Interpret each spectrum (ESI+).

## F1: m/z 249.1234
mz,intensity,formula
249.123,100,C13H17N2O3+ (precursor)
187.123,19,C12H15N2+ (CH2O3 lost)
231.113,10,
202.086,3,C12H12NO2+ (CH5NO lost)
231.077,2,
203.119,1,
158.096,1,C11H12N+ (C2H5NO3 lost)
230.946,1,
122.072,1,
144.081,1,C10H10N+
221.129,1,
204.102,1,
221.094,1,
189.091,1,
161.096,1,
205.134,1,
232.134,1,
203.069,1,
232.096,1,
172.099,1,
205.015,1,
213.103,1,
175.075,1,
221.057,1,
139.076,1,
-> C13H17N2O3+; most likely C13H16N2O3 as [M+H]+. No structure assigned. Estimated probability 0.71. Retention 1.4 min.

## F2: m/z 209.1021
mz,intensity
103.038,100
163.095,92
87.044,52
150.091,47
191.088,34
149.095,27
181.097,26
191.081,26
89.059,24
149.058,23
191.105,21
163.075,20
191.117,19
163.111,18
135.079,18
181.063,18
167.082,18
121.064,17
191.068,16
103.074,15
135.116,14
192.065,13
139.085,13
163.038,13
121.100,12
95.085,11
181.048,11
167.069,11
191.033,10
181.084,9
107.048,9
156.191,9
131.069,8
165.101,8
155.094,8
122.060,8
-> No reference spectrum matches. No confident formula. Precursor loses CH2O2 to 163.095. By mass alone: 165.101 C9H13N2O+, 163.111 C11H15O+, 150.091 C9H12NO+, 122.060 C7H8NO+, 103.038 C4H7O3+, 89.059 C4H9O2+, 87.044 C4H7O2+. Often a marker: 89.059 (polyethylene glycol unit); isomers are possible. Retention 1.5 min.

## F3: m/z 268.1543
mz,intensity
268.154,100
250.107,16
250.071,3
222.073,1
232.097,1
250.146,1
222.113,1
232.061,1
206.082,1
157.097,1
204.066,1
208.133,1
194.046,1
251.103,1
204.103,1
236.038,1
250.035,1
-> Best ion formula, uncertain: C14H22NO4+. This ion alone may not settle the call. Retention 1.5 min.

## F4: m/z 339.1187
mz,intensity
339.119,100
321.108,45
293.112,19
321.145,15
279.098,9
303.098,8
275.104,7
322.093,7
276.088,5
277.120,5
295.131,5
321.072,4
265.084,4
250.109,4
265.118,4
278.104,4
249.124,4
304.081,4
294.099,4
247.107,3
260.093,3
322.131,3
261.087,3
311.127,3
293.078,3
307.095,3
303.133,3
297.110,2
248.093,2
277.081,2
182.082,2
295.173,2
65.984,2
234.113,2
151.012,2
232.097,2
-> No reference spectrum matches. No confident formula. Precursor loses H2O to 321.108, 2 H2O to 303.098, CH2O2 to 293.112. Retention 1.5 min.

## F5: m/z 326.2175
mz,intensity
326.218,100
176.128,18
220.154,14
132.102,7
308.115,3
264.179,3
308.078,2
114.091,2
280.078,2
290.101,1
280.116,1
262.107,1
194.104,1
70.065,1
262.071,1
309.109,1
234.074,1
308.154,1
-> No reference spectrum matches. Formula candidates: C14H32NO7+ 0.53. Under C14H32NO7+: fragments: 264.179 C12H26NO5+, 220.154 C10H22NO4+, 176.128 C8H18NO3+. Retention 1.5 min.

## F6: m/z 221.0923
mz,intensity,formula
175.086,100,C10H11N2O+ (CH2O2 lost)
221.092,52,C11H13N2O3+ (precursor)
165.054,20,C9H9O3+ (C2H4N2 lost)
179.106,16,
158.060,8,C10H8NO+ (CH5NO2 lost)
204.065,5,C11H10NO3+ (NH3 lost)
203.106,4,
130.065,4,C9H8N+ (C2H5NO3 lost)
203.082,4,
175.109,3,
161.096,2,
157.076,2,
193.121,2,
-> Tentatively Oxindolylalanine, NC(CC1C(=O)Nc2ccccc21)C(=O)O (C11H12N2O3, [M+H]+). Estimated probability 0.60. Retention 1.5 min.
Possible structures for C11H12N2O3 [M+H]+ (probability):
  60% Oxindolylalanine, NC(CC1C(=O)Nc2ccccc21)C(=O)O
  4% O=C(O)C1CC2c3ccccc3NOC2N1
  4% 2-(3-amino-2-oxo-3,4-dihydro-1H-quinolin-4-yl)acetic acid, NC1C(=O)Nc2ccccc2C1CC(=O)O
  3% O=C(O)C1CC2(O)c3ccccc3NC2N1
  29% other

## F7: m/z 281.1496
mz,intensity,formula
236.128,100,C13H18NO3+ (CH3NO lost)
224.091,40,C11H14NO4+ (C3H7N lost)
240.122,20,C12H18NO4+ (C2H3N lost)
264.120,16,
149.096,15,C10H13O+
191.106,14,C12H15O2+ (C2H6N2O2 lost)
151.075,14,C9H11O2+
264.083,14,
194.117,13,C11H16NO2+ (C3H5NO2 lost)
178.086,12,C10H12NO2+
236.094,10,
222.112,8,C12H16NO3+ (C2H5NO lost)
218.081,6,C12H12NO3+ (C2H9NO lost)
218.117,6,C13H16NO2+ (CH5NO2 lost)
160.076,5,C10H10NO+
264.142,5,
220.097,4,
264.048,4,
209.117,4,
74.024,4,
208.096,4,
246.076,4,
246.111,3,
250.070,3,
111.081,3,
206.080,3,
254.101,3,
166.086,3,
88.941,3,
180.103,2,
172.060,2,
246.149,2,
-> The ion is C14H21N2O4+. A better scan would help confirm this. Estimated probability 0.93. Retention 1.5 min.

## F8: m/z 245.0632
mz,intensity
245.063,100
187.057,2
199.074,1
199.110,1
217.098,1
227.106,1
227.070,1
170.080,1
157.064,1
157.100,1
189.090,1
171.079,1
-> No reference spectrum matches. No confident formula. By mass alone: 157.100 C12H13+. Retention 1.6 min.

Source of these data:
Source given for the study: environmental samples
Mass spectrometer: LTQ Orbitrap Elite
Sample: latitude and longitude as deposited: 32.87 N, 117.26 W; setting: surf zone; method: LC-MS/MS positive mode, LTQ Orbitrap Elite; extract: PPL solid-phase extraction; material: seawater or river water
Dataset: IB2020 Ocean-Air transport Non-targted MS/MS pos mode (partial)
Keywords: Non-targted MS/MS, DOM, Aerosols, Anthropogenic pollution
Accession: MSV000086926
